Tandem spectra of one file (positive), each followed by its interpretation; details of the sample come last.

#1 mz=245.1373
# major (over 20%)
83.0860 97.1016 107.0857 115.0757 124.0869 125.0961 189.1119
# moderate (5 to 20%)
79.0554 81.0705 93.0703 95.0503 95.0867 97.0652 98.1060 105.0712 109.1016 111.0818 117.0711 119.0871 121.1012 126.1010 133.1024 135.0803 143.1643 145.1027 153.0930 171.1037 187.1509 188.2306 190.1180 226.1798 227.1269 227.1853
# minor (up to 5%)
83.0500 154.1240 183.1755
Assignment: Losses from the precursor: H2O to 227.1269. Ranked ion formulas (unconfirmed): C12H21O5+, score 0.62. The first would be C12H20O5 as [M+H]+. Under C12H21O5+: main product ions: 189.1119 C9H17O4+, 135.0803 C9H11O+, 125.0961 C8H13O+, 121.1012 C9H13+, 115.0757 C6H11O2+, 109.1016 C8H13+, 107.0857 C8H11+, 97.1016 C7H13+, 97.0652 C6H9O+, 93.0703 C7H9+, 83.0860 C6H11+, 83.0500 C5H7O+, 81.0705 C6H9+. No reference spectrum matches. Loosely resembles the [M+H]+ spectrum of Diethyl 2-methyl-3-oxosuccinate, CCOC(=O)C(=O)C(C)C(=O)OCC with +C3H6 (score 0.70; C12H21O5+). RT 244 s.

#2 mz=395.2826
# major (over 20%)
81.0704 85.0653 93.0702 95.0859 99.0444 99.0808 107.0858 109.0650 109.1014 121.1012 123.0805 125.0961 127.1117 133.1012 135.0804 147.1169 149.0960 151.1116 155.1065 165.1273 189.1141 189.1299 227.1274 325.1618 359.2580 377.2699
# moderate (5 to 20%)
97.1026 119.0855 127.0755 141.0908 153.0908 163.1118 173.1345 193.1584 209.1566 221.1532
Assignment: Ranked ion formulas (unconfirmed): C20H43O5S+, score 0.53. The first would be C20H42O5S as [M+H]+. Under C20H43O5S+: fragment formulas: 193.1584 C13H21O+, 165.1273 C11H17O+, 163.1118 C11H15O+, 155.1065 C9H15O2+, 153.0908 C9H13O2+, 151.1116 C10H15O+, 149.0960 C10H13O+, 147.1169 C11H15+, 141.0908 C8H13O2+, 135.0804 C9H11O+, 127.1117 C8H15O+, 127.0755 C7H11O2+, 125.0961 C8H13O+, 123.0805 C8H11O+, 121.1012 C9H13+, 119.0855 C9H11+, 109.1014 C8H13+, 109.0650 C7H9O+, 107.0858 C8H11+, 99.0808 C6H11O+, 99.0444 C5H7O2+, 95.0859 C7H11+, 93.0702 C7H9+, 85.0653 C5H9O+, 81.0704 C6H9+. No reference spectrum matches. RT 246 s.

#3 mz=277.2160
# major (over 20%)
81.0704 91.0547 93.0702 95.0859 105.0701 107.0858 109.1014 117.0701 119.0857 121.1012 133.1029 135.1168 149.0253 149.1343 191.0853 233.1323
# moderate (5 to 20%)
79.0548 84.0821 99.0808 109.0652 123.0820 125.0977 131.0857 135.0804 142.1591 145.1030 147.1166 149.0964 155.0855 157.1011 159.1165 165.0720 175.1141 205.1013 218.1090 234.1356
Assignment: Fragments with one fitting formula: 159.1165 C12H15+, 149.0964 C10H13O+, 147.1166 C11H15+, 142.1591 C9H20N+, 135.1168 C10H15+, 135.0804 C9H11O+, 131.0857 C10H11+, 121.1012 C9H13+, 119.0857 C9H11+, 117.0701 C9H9+, 109.1014 C8H13+, 109.0652 C7H9O+, 107.0858 C8H11+, 105.0701 C8H9+, 99.0808 C6H11O+, 95.0859 C7H11+, 93.0702 C7H9+, 91.0547 C7H7+, 81.0704 C6H9+, 79.0548 C6H7+. Often a marker: 91.0547 (benzyl or tropylium); isomers are possible. No formula scored well. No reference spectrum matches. RT 246 s.

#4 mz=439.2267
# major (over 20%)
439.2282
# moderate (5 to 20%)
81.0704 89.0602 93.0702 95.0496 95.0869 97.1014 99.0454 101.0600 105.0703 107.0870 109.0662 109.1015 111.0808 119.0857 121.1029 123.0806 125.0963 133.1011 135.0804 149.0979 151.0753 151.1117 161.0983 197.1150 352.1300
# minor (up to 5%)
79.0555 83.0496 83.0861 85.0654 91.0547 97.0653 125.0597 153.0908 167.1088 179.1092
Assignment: Fragments with one fitting formula: 151.1117 C10H15O+, 125.0963 C8H13O+, 125.0597 C7H9O2+, 123.0806 C8H11O+, 119.0857 C9H11+, 111.0808 C7H11O+, 109.1015 C8H13+, 105.0703 C8H9+, 101.0600 C5H9O2+, 97.1014 C7H13+, 97.0653 C6H9O+, 95.0496 C6H7O+, 93.0702 C7H9+, 91.0547 C7H7+, 89.0602 C4H9O2+, 85.0654 C5H9O+, 83.0861 C6H11+, 83.0496 C5H7O+, 81.0704 C6H9+. Often a marker: 91.0547 (benzyl or tropylium), 89.0602 (polyethylene glycol unit); isomers are possible. No formula scored well. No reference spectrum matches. RT 247 s.

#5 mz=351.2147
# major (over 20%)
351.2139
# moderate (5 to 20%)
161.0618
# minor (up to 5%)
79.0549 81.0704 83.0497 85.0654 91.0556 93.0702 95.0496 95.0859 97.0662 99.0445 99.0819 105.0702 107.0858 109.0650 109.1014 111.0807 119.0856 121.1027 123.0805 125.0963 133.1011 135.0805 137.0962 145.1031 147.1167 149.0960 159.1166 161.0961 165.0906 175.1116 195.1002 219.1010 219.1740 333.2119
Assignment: Losses from the precursor: C5H8O4 to 219.1740. Fragments with one fitting formula: 159.1166 C12H15+, 147.1167 C11H15+, 137.0962 C9H13O+, 135.0805 C9H11O+, 125.0963 C8H13O+, 123.0805 C8H11O+, 119.0856 C9H11+, 111.0807 C7H11O+, 109.1014 C8H13+, 109.0650 C7H9O+, 107.0858 C8H11+, 105.0702 C8H9+, 99.0445 C5H7O2+, 95.0859 C7H11+, 95.0496 C6H7O+, 93.0702 C7H9+, 85.0654 C5H9O+, 83.0497 C5H7O+, 81.0704 C6H9+, 79.0549 C6H7+. No formula scored well. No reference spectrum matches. RT 247 s.

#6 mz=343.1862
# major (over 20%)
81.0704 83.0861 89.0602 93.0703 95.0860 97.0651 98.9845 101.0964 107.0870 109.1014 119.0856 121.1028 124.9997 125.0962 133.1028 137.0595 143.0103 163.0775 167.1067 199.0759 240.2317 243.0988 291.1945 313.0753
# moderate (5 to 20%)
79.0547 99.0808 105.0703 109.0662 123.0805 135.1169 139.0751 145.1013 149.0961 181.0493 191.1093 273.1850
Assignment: Likely formula C14H31O7P ([M+H]+, ion C14H32O7P+). Another ion of the same compound would help confirm this. RT 247 s.
Annotated peaks: 79.0547 C6H7+; 81.0704 C6H9+; 83.0861 C6H11+; 89.0602 C4H9O2+; 93.0703 C7H9+; 95.0860 C7H11+; 97.0651 C6H9O+; 98.9845 H4O4P+; 99.0808 C6H11O+; 101.0964 C6H13O+; 105.0703 C8H9+; 109.1014 C8H13+; 119.0856 C9H11+; 123.0805 C8H11O+; 124.9997 C2H6O4P+; 125.0962 C8H13O+; 135.1169 C10H15+; 137.0595 C8H9O2+; 139.0751 C8H11O2+; 143.0103 C2H8O5P+; 145.1013 C11H13+; 149.0961 C10H13O+; 167.1067 C10H15O2+; 243.0988 C8H20O6P+

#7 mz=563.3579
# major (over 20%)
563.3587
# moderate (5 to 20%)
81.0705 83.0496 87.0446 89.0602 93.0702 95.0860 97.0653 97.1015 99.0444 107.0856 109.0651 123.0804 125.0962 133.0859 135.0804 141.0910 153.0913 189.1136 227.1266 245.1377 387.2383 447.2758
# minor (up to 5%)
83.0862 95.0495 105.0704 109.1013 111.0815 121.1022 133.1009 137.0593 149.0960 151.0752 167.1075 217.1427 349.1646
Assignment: Tentative composition C30H52NaO8+. Another ion of the same compound would help confirm this. RT 247 s.
Annotated peaks: 81.0705 C6H9+; 83.0496 C5H7O+; 83.0862 C6H11+; 87.0446 C4H7O2+; 93.0702 C7H9+; 95.0495 C6H7O+; 95.0860 C7H11+; 97.0653 C6H9O+; 97.1015 C7H13+; 99.0444 C5H7O2+; 105.0704 C8H9+; 107.0856 C8H11+; 109.0651 C7H9O+; 109.1013 C8H13+; 111.0815 C7H11O+; 121.1022 C9H13+; 123.0804 C8H11O+; 125.0962 C8H13O+; 135.0804 C9H11O+; 137.0593 C8H9O2+; 141.0910 C8H13O2+; 149.0960 C10H13O+; 151.0752 C9H11O2+; 153.0913 C9H13O2+; 167.1075 C10H15O2+; 217.1427 C11H21O4+; 227.1266 C10H20NaO4+; 245.1377 C12H21O5+; 387.2383 C20H35O7+; 563.3587 precursor

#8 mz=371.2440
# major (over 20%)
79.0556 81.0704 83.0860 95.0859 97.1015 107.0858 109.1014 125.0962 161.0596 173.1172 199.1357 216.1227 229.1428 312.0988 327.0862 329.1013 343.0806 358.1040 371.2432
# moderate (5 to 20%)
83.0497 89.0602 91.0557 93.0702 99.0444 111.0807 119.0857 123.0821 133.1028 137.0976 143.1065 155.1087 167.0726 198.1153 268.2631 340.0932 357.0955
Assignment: Tentative composition C20H35O6+. This scan alone may not settle the call. RT 248 s.
Annotated peaks: 81.0704 C6H9+; 83.0497 C5H7O+; 83.0860 C6H11+; 89.0602 C4H9O2+; 93.0702 C7H9+; 95.0859 C7H11+; 97.1015 C7H13+; 99.0444 C5H7O2+; 107.0858 C8H11+; 109.1014 C8H13+; 111.0807 C7H11O+; 119.0857 C9H11+; 125.0962 C8H13O+; 143.1065 C8H15O2+; 161.0596 C10H9O2+; 173.1172 C9H17O3+; 229.1428 C12H21O4+; 371.2432 precursor

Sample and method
Listed for the study as a whole: Homo sapiens, environmental samples
Acquired on: Orbitrap (Q-Exactive)
Preparation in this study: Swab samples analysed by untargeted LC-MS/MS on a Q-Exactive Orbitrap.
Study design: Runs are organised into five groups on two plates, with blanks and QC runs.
Run details: material: swab
Repository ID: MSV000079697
